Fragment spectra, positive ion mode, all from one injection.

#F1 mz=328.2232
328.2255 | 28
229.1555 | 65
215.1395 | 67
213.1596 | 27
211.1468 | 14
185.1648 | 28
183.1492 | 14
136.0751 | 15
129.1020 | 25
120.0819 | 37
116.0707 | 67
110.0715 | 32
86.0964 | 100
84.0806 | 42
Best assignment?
C16H30N3O4+; most likely C16H29N3O4 as [M+H]+. No structure assigned. This scan alone may not settle the call. (p = 0.93). Retention 147 s.
Assigned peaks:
84.0806 = C5H10N+
86.0964 = C5H12N+
110.0715 = C5H8N3+
116.0707 = C5H10NO2+
120.0819 = C8H10N+
129.1020 = C6H13N2O+
136.0751 = C8H10NO+
183.1492 = C10H19N2O+
185.1648 = C10H21N2O+
213.1596 = C11H21N2O2+
215.1395 = C10H19N2O3+
229.1555 = C11H21N2O3+ (loss of C5H9NO)
328.2255 = C16H30N3O4+ (precursor)
Candidates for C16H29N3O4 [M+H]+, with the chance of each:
Val-Leu-Pro, CC(C)CC(NC(=O)C(N)C(C)C)C(=O)N1CCCC1C(=O)O (0.04)
Leu-Val-Pro, CC(C)CC(N)C(=O)NC(C(=O)N1CCCC1C(=O)O)C(C)C (0.04)
Val-Ile-Pro, CCC(C)C(NC(=O)C(N)C(C)C)C(=O)N1CCCC1C(=O)O (0.03)
Ile-Val-Pro, CCC(C)C(N)C(=O)NC(C(=O)N1CCCC1C(=O)O)C(C)C (0.03)
none of these (0.86)

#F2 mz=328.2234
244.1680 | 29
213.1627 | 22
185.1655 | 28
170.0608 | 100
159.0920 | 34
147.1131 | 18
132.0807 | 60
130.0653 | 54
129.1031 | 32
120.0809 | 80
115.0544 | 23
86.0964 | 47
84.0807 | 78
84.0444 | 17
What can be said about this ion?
Best ion formula, uncertain: C16H30N3O4+. (p = 0.59). Retention 150 s.
Assigned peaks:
84.0444 = C4H6NO+
84.0807 = C5H10N+
86.0964 = C5H12N+
115.0544 = C9H7+
120.0809 = C8H10N+
129.1031 = C6H13N2O+
130.0653 = C9H8N+
132.0807 = C9H10N+
147.1131 = C6H15N2O2+
159.0920 = C10H11N2+
170.0608 = C11H8NO+
185.1655 = C10H21N2O+

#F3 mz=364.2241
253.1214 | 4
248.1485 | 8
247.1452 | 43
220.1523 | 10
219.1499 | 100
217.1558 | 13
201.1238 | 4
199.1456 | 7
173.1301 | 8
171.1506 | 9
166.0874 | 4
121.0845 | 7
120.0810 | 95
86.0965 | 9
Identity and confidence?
Tentatively Val-Phe-Val, CC(C)C(N)C(=O)NC(Cc1ccccc1)C(=O)NC(C(=O)O)C(C)C or a related isomer (C19H29N3O4, [M+H]+). Likely class: Polypeptides. (p = 0.52). Retention 157 s.
Assigned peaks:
86.0965 = C5H12N+
120.0810 = C8H10N+
166.0874 = C9H12NO2+
171.1506 = C9H19N2O+
199.1456 = C10H19N2O2+
201.1238 = C9H17N2O3+
217.1558 = C10H21N2O3+
219.1499 = C13H19N2O+
247.1452 = C14H19N2O2+
Candidates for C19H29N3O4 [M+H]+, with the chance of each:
Phe-Val-Val, CC(C)C(NC(=O)C(NC(=O)C(N)Cc1ccccc1)C(C)C)C(=O)O (0.30)
Val-Phe-Val, CC(C)C(N)C(=O)NC(Cc1ccccc1)C(=O)NC(C(=O)O)C(C)C (0.05)
none of these (0.65)

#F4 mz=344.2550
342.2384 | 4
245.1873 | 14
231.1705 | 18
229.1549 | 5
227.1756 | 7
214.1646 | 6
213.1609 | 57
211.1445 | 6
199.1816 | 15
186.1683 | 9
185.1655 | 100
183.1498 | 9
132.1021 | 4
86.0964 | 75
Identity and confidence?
Tentatively Ile-Val-Leu, CCC(C)C(N)C(=O)NC(C(=O)NC(CC(C)C)C(=O)O)C(C)C or a related isomer (C17H33N3O4, [M+H]+). Likely class: Polypeptides. (p = 0.51). Retention 158 s.
Assigned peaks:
86.0964 = C5H12N+
132.1021 = C6H14NO2+
183.1498 = C10H19N2O+
185.1655 = C10H21N2O+
199.1816 = C11H23N2O+
211.1445 = C11H19N2O2+
213.1609 = C11H21N2O2+
227.1756 = C12H23N2O2+
229.1549 = C11H21N2O3+
231.1705 = C11H23N2O3+
245.1873 = C12H25N2O3+ (loss of C5H9NO)

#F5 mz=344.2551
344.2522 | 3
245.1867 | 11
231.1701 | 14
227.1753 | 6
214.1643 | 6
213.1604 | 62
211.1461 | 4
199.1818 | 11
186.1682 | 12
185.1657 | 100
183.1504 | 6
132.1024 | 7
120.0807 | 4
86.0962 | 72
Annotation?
Tentatively Val-Leu-Ile, CCC(C)C(NC(=O)C(CC(C)C)NC(=O)C(N)C(C)C)C(=O)O or a related isomer (C17H33N3O4, [M+H]+). Likely class: Polypeptides. (p = 0.51). Retention 159 s.
Assigned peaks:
86.0962 = C5H12N+
120.0807 = C8H10N+
132.1024 = C6H14NO2+
183.1504 = C10H19N2O+
185.1657 = C10H21N2O+
199.1818 = C11H23N2O+
213.1604 = C11H21N2O2+
227.1753 = C12H23N2O2+
231.1701 = C11H23N2O3+
245.1867 = C12H25N2O3+ (loss of C5H9NO)
344.2522 = C17H34N3O4+ (precursor)

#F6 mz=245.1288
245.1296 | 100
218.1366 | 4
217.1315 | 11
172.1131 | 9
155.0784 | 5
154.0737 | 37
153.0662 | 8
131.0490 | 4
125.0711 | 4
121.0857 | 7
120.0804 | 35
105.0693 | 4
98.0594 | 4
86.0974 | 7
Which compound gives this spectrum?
[M+H]+ of C14H16N2O2; probably cyclo(L-Phe-D-Pro), O=C1NC(Cc2ccccc2)C(=O)N2CCCC12 or a near isomer. Likely class: Carboxylic acids and derivatives. (p = 0.80). Retention 159 s.
Assigned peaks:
86.0974 = C5H12N+
98.0594 = C5H8NO+
105.0693 = C8H9+
120.0804 = C8H10N+
125.0711 = C6H9N2O+
131.0490 = C9H7O+
153.0662 = C7H9N2O2+ (loss of C7H8)
154.0737 = C7H10N2O2+•
172.1131 = C12H14N+ (loss of C2H3NO2)
245.1296 = C14H17N2O2+ (precursor)
Candidates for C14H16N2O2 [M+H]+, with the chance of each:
cyclo(L-Phe-D-Pro), O=C1NC(Cc2ccccc2)C(=O)N2CCCC12 (0.80)
none of these (0.20)

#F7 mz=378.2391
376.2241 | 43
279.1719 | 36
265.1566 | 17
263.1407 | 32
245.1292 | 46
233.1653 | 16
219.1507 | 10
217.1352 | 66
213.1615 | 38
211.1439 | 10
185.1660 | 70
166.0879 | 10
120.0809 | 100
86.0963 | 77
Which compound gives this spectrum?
Tentatively Val-Leu-Phe, CC(C)CC(NC(=O)C(N)C(C)C)C(=O)NC(Cc1ccccc1)C(=O)O or a related isomer (C20H31N3O4, [M+H]+). (p = 0.51). Retention 161 s.
Assigned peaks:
86.0963 = C5H12N+
120.0809 = C8H10N+
185.1660 = C10H21N2O+
211.1439 = C11H19N2O2+
217.1352 = C13H17N2O+
219.1507 = C13H19N2O+
233.1653 = C14H21N2O+
245.1292 = C14H17N2O2+
263.1407 = C14H19N2O3+
265.1566 = C14H21N2O3+
279.1719 = C15H23N2O3+ (loss of C5H9NO)

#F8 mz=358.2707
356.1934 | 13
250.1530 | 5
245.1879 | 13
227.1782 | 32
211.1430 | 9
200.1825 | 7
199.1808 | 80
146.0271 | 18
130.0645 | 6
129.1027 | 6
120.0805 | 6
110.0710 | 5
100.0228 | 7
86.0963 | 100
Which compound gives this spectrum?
C18H36N3O4+; most likely C18H35N3O4 as [M+H]+. No structure assigned. (p = 0.93). Retention 162 s.
Assigned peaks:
86.0963 = C5H12N+
110.0710 = C5H8N3+
120.0805 = C8H10N+
129.1027 = C6H13N2O+
130.0645 = C9H8N+
199.1808 = C11H23N2O+
245.1879 = C12H25N2O3+
Candidates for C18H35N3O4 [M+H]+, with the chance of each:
Leu-leu-leu, CC(C)CC(N)C(=O)NC(CC(C)C)C(=O)NC(CC(C)C)C(=O)O (0.15)
Ile-Ile-Ile, CCC(C)C(N)C(=O)NC(C(=O)NC(C(=O)O)C(C)CC)C(C)CC (0.04)
none of these (0.81)

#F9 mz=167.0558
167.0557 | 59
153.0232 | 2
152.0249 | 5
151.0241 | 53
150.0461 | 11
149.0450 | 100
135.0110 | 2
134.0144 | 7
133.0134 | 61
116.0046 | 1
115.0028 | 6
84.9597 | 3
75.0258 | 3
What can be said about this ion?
Best ion formula, uncertain: C6H15OS2+. Another ion of the same compound would help confirm this. (p = 0.90). Retention 164 s.
Assigned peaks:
133.0134 = C5H9S2+ (loss of CH6O)
149.0450 = C6H13S2+ (loss of H2O)
151.0241 = C5H11OS2+ (loss of CH4)
167.0557 = C6H15OS2+ (precursor)

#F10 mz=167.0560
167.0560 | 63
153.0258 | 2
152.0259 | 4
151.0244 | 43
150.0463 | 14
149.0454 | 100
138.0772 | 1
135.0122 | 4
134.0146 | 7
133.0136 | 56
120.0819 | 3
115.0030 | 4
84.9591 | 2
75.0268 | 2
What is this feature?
Best ion formula, uncertain: C5H11O6+. Another ion of the same compound would help confirm this. (p = 0.89). Retention 165 s.
Assigned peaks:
115.0030 = C4H3O4+ (loss of CH8O2)
133.0136 = C4H5O5+ (loss of CH6O)
149.0454 = C5H9O5+ (loss of H2O)
151.0244 = C4H7O6+ (loss of CH4)
167.0560 = C5H11O6+ (precursor)

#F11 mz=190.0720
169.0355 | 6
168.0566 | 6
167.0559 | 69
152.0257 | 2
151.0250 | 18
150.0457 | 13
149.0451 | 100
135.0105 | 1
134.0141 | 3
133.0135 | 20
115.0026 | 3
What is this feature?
Likely siloxane background ion. (p = 0.95). Retention 165 s.

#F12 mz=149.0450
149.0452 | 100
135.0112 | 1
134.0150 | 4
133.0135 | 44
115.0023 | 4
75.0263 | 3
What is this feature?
Best ion formula, uncertain: C5H9O5+. This scan alone may not settle the call. (p = 0.89). Retention 167 s.
Assigned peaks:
115.0023 = C4H3O4+ (loss of CH6O)
133.0135 = C4H5O5+ (loss of CH4)
149.0452 = C5H9O5+ (precursor)

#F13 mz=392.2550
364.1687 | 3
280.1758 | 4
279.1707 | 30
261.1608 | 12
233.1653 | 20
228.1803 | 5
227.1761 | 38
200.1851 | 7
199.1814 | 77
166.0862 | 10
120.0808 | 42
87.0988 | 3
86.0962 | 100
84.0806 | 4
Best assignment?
Tentatively Leu-Leu-Phe, CC(C)CC(N)C(=O)NC(CC(C)C)C(=O)NC(Cc1ccccc1)C(=O)O or a related isomer (C21H33N3O4, [M+H]+). Likely class: Polypeptides. (p = 0.52). Retention 167 s.
Assigned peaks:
86.0962 = C5H12N+
120.0808 = C8H10N+
166.0862 = C9H12NO2+
199.1814 = C11H23N2O+
227.1761 = C12H23N2O2+
233.1653 = C14H21N2O+
261.1608 = C15H21N2O2+
279.1707 = C15H23N2O3+
Candidates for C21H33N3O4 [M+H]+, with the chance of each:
Leu-Leu-Phe, CC(C)CC(N)C(=O)NC(CC(C)C)C(=O)NC(Cc1ccccc1)C(=O)O (0.21)
Ile-Leu-Phe, CCC(C)C(N)C(=O)NC(CC(C)C)C(=O)NC(Cc1ccccc1)C(=O)O (0.05)
Leu-Ile-Phe, CCC(C)C(NC(=O)C(N)CC(C)C)C(=O)NC(Cc1ccccc1)C(=O)O (0.05)
Ile-Ile-Phe, CCC(C)C(N)C(=O)NC(C(=O)NC(Cc1ccccc1)C(=O)O)C(C)CC (0.04)
none of these (0.65)

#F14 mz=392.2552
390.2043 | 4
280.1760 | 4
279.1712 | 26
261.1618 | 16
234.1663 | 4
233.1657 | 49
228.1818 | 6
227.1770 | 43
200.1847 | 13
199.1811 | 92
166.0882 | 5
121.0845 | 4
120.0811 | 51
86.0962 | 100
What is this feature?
Tentatively Leu-Ile-Phe, CCC(C)C(NC(=O)C(N)CC(C)C)C(=O)NC(Cc1ccccc1)C(=O)O or a related isomer (C21H33N3O4, [M+H]+). Likely class: Polypeptides. (p = 0.52). Retention 168 s.
Assigned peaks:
86.0962 = C5H12N+
120.0811 = C8H10N+
199.1811 = C11H23N2O+
227.1770 = C12H23N2O2+
233.1657 = C14H21N2O+
261.1618 = C15H21N2O2+
279.1712 = C15H23N2O3+
Candidates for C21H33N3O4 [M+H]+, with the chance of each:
Leu-Leu-Phe, CC(C)CC(N)C(=O)NC(CC(C)C)C(=O)NC(Cc1ccccc1)C(=O)O (0.14)
Ile-Leu-Phe, CCC(C)C(N)C(=O)NC(CC(C)C)C(=O)NC(Cc1ccccc1)C(=O)O (0.05)
Ile-Ile-Phe, CCC(C)C(N)C(=O)NC(C(=O)NC(Cc1ccccc1)C(=O)O)C(C)CC (0.04)
Leu-Ile-Phe, CCC(C)C(NC(=O)C(N)CC(C)C)C(=O)NC(Cc1ccccc1)C(=O)O (0.03)
none of these (0.74)

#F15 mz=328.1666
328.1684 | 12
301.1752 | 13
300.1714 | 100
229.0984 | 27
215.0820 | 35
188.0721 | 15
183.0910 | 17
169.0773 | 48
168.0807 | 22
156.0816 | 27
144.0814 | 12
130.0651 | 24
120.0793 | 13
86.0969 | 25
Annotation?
C18H22N3O3+; most likely C18H21N3O3 as [M+H]+. No structure assigned. (p = 0.80). Retention 168 s.
Assigned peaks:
86.0969 = C5H12N+
130.0651 = C9H8N+
144.0814 = C10H10N+
156.0816 = C11H10N+
168.0807 = C12H10N+
169.0773 = C11H9N2+
183.0910 = C12H11N2+
188.0721 = C11H10NO2+
215.0820 = C12H11N2O2+
229.0984 = C13H13N2O2+ (loss of C5H9NO)
300.1714 = C17H22N3O2+ (loss of CO)
328.1684 = C18H22N3O3+ (precursor)
Candidates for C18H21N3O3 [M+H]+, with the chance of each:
CC(C)C1NCC2c3[nH]c4ccccc4c3CC(C(=O)O)N2C1=O (in silico) (0.12)
none of these (0.88)

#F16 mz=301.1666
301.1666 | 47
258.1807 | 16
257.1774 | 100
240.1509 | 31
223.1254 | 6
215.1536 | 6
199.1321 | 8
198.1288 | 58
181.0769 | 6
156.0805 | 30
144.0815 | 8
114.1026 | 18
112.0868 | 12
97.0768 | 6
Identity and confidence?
Best ion formula, uncertain: C16H21N4O2+. (p = 0.58). Retention 169 s.
Assigned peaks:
97.0768 = C5H9N2+
112.0868 = C5H10N3+
114.1026 = C5H12N3+
144.0815 = C10H10N+
156.0805 = C11H10N+
181.0769 = C12H9N2+
198.1288 = C14H16N+
215.1536 = C14H19N2+ (loss of C2H2N2O2)
240.1509 = C15H18N3+ (loss of CH3NO2)
257.1774 = C15H21N4+ (loss of CO2)
301.1666 = C16H21N4O2+ (precursor)

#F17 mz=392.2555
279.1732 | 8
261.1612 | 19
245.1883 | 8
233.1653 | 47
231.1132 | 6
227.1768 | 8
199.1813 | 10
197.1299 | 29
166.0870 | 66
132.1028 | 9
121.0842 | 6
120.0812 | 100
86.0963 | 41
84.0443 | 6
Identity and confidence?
Tentatively Phe-Leu-Ile, CCC(C)C(NC(=O)C(CC(C)C)NC(=O)C(N)Cc1ccccc1)C(=O)O or a related isomer (C21H33N3O4, [M+H]+). (p = 0.51). Retention 170 s.
Assigned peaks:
84.0443 = C4H6NO+
86.0963 = C5H12N+
120.0812 = C8H10N+
132.1028 = C6H14NO2+
166.0870 = C9H12NO2+
197.1299 = C10H17N2O2+
199.1813 = C11H23N2O+
227.1768 = C12H23N2O2+
231.1132 = C13H15N2O2+
233.1653 = C14H21N2O+
261.1612 = C15H21N2O2+

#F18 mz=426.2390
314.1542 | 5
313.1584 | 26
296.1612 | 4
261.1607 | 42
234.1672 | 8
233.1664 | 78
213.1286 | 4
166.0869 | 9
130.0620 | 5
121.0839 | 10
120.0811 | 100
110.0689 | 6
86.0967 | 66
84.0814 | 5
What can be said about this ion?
Tentatively Leu-Phe-Phe, CC(C)CC(N)C(=O)NC(Cc1ccccc1)C(=O)NC(Cc1ccccc1)C(=O)O or a related isomer (C24H31N3O4, [M+H]+). Likely class: Polypeptides. (p = 0.52). Retention 170 s.
Assigned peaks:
84.0814 = C5H10N+
86.0967 = C5H12N+
120.0811 = C8H10N+
130.0620 = C4H8N3O2+
166.0869 = C9H12NO2+
233.1664 = C14H21N2O+
261.1607 = C15H21N2O2+
296.1612 = C14H22N3O4+
313.1584 = C23H21O+
314.1542 = C22H20NO+
Candidates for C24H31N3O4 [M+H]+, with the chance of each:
Leu-Phe-Phe, CC(C)CC(N)C(=O)NC(Cc1ccccc1)C(=O)NC(Cc1ccccc1)C(=O)O (0.16)
Phe-Leu-Phe, CC(C)CC(NC(=O)C(N)Cc1ccccc1)C(=O)NC(Cc1ccccc1)C(=O)O (0.06)
Ile-Phe-Phe, CCC(C)C(N)C(=O)NC(Cc1ccccc1)C(=O)NC(Cc1ccccc1)C(=O)O (0.03)
none of these (0.75)

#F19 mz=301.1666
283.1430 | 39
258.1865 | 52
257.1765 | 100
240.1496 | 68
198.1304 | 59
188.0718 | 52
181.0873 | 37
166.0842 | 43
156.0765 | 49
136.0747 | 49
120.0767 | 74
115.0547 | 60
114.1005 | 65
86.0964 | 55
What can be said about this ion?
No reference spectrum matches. Candidate ion formulas, none certain: C16H21N4O2+ 0.09. Mass differences fit CO2 to 257.1765. Small ions: 156.0765 C6H10N3O2+, 115.0547 C9H7+, 86.0964 C5H12N+. Commonly read as 86.0964 (leucine or isoleucine immonium), though other structures fit. Retention 171 s.

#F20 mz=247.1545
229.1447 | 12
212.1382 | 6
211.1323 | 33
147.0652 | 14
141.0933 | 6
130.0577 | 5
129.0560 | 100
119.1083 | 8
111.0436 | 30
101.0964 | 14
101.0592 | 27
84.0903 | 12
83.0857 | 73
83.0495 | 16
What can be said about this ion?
C12H23O5+; most likely C12H22O5 as [M+H]+. No structure assigned. (p = 0.98). Retention 172 s.
Assigned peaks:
83.0495 = C5H7O+
83.0857 = C6H11+
101.0592 = C5H9O2+
101.0964 = C6H13O+
111.0436 = C6H7O2+
147.0652 = C6H11O4+
211.1323 = C12H19O3+ (loss of 2 H2O)
229.1447 = C12H21O4+ (loss of H2O)
Candidates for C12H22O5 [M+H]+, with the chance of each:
6-(6-hydroxyhexoxy)-6-oxohexanoic acid, O=C(O)CCCCC(=O)OCCCCCCO (in silico) (0.06)
6-(3-hydroxyhexoxy)-6-oxohexanoic acid, CCCC(O)CCOC(=O)CCCCC(=O)O (0.06)
6-(4-hydroxyhexoxy)-6-oxohexanoic acid, CCC(O)CCCOC(=O)CCCCC(=O)O (0.04)
6-(2-hydroxyhexoxy)-6-oxohexanoic acid, CCCCC(O)COC(=O)CCCCC(=O)O (0.04)
none of these (0.80)

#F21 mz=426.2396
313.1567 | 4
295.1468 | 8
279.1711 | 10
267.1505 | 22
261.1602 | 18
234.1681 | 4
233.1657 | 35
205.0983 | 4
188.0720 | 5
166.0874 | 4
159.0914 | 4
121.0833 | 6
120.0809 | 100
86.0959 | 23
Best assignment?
Tentatively Leu-Phe-Phe, CC(C)CC(N)C(=O)NC(Cc1ccccc1)C(=O)NC(Cc1ccccc1)C(=O)O or a related isomer (C24H31N3O4, [M+H]+). Likely class: Polypeptides. (p = 0.53). Retention 172 s.
Assigned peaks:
86.0959 = C5H12N+
120.0809 = C8H10N+
159.0914 = C10H11N2+
188.0720 = C11H10NO2+
205.0983 = C11H13N2O2+
233.1657 = C14H21N2O+
261.1602 = C15H21N2O2+
267.1505 = C17H19N2O+
279.1711 = C15H23N2O3+
313.1567 = C18H21N2O3+
Candidates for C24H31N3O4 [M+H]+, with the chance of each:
Phe-Leu-Phe, CC(C)CC(NC(=O)C(N)Cc1ccccc1)C(=O)NC(Cc1ccccc1)C(=O)O (0.25)
Leu-Phe-Phe, CC(C)CC(N)C(=O)NC(Cc1ccccc1)C(=O)NC(Cc1ccccc1)C(=O)O (0.14)
Phe-Phe-Leu, CC(C)CC(NC(=O)C(Cc1ccccc1)NC(=O)C(N)Cc1ccccc1)C(=O)O (0.04)
Phe-Ile-Phe, CCC(C)C(NC(=O)C(N)Cc1ccccc1)C(=O)NC(Cc1ccccc1)C(=O)O (0.03)
none of these (0.54)

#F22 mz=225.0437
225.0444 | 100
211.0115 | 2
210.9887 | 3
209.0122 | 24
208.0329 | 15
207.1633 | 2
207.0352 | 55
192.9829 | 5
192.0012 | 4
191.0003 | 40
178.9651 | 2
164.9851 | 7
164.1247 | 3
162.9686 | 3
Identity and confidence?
Best ion formula, uncertain: C16H5N2+. May be an in-source fragment. Retention 174 s.

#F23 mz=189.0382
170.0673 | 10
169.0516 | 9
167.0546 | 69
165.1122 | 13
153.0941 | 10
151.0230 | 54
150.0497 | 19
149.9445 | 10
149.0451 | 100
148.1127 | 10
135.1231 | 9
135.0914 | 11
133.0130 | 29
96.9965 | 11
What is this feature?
Likely siloxane background ion. This scan alone may not settle the call. (p = 0.93). Retention 182 s.

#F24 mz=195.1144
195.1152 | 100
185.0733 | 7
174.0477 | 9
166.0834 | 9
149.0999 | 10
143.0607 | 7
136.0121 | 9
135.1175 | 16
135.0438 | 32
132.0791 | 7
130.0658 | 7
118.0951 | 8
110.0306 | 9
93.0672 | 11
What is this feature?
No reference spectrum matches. No confident formula. Retention 183 s.

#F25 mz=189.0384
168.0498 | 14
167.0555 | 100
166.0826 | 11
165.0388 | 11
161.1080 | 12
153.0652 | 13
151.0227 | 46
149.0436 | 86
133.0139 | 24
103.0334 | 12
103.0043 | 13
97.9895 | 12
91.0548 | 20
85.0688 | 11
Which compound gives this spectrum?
Best ion formula, uncertain: C6H6N4NaO2+. Much of the strong signal is not assigned to this ion. Retention 183 s.

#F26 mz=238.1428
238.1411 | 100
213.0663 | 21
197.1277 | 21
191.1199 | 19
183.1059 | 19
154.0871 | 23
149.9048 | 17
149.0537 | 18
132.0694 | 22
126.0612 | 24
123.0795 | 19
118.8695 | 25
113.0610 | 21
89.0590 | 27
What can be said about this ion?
The ion is C11H21NNaO3+. Another ion of the same compound would help confirm this. Much of the strong signal is not assigned to this ion. Retention 184 s.

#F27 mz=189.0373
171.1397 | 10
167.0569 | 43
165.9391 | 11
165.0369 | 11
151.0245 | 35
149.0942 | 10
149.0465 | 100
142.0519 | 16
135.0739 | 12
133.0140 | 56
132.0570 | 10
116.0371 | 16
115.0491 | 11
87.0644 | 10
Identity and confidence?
Likely siloxane background ion. This scan alone may not settle the call. (p = 0.93). Retention 184 s.

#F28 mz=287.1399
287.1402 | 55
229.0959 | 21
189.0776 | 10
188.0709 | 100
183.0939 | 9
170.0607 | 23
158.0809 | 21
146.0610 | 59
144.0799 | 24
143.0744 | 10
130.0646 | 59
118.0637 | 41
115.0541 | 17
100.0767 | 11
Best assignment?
C16H19N2O3+; most likely C16H18N2O3 as [M+H]+. No structure assigned. This scan alone may not settle the call. (p = 0.89). Retention 186 s.
Assigned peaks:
100.0767 = C5H10NO+
115.0541 = C9H7+
130.0646 = C9H8N+
146.0610 = C9H8NO+
158.0809 = C7H12NO3+
170.0607 = C11H8NO+
188.0709 = C11H10NO2+ (loss of C5H9NO)
287.1402 = C16H19N2O3+ (precursor)
Candidates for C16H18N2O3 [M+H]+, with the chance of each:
CC(=O)C=C(C)NC(Cc1c[nH]c2ccccc12)C(=O)O (0.33)
3-(1H-indol-3-yl)-2-(pent-4-enoylamino)propanoic acid, C=CCCC(=O)NC(Cc1c[nH]c2ccccc12)C(=O)O (0.13)
O=C(NC(Cc1c[nH]c2ccccc12)C(=O)O)C1CCC1 (0.03)
none of these (0.51)

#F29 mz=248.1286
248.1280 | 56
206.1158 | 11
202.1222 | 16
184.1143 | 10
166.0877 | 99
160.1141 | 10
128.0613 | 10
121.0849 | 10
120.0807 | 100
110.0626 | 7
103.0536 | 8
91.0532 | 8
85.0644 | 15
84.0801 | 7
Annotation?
C14H18NO3+; most likely C14H17NO3 as [M+H]+. No structure assigned. This scan alone may not settle the call. (p = 0.71). Retention 187 s.
Assigned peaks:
84.0801 = C5H10N+
85.0644 = C5H9O+
103.0536 = C8H7+
120.0807 = C8H10N+
202.1222 = C13H16NO+ (loss of CH2O2)
248.1280 = C14H18NO3+ (precursor)
Candidates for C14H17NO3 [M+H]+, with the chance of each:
2-(cyclobutanecarbonylamino)-3-phenylpropanoic acid, O=C(NC(Cc1ccccc1)C(=O)O)C1CCC1 (0.10)
2-[(2-cyclopropylacetyl)amino]-3-phenylpropanoic acid, O=C(CC1CC1)NC(Cc1ccccc1)C(=O)O (0.04)
2-(pent-4-enoylamino)-3-phenylpropanoic acid, C=CCCC(=O)NC(Cc1ccccc1)C(=O)O (0.03)
2-(3-methylbut-2-enoylamino)-3-phenylpropanoic acid, CC(C)=CC(=O)NC(Cc1ccccc1)C(=O)O (0.03)
none of these (0.80)

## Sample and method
Source: Eggerthella lenta
Mass spectrometer: maXis
Study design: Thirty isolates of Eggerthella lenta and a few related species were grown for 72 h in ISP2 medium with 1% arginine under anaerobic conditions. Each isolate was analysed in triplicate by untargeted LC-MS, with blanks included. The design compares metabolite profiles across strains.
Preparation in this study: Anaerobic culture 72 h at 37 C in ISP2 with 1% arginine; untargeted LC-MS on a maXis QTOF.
Sample: method: maXis; setting: anaerobic, 37 C; time: 72 h; strain: CC86D54; medium: ISP2 with 1% arginine
Study: UCSF E lenta cultures of 30 isolates
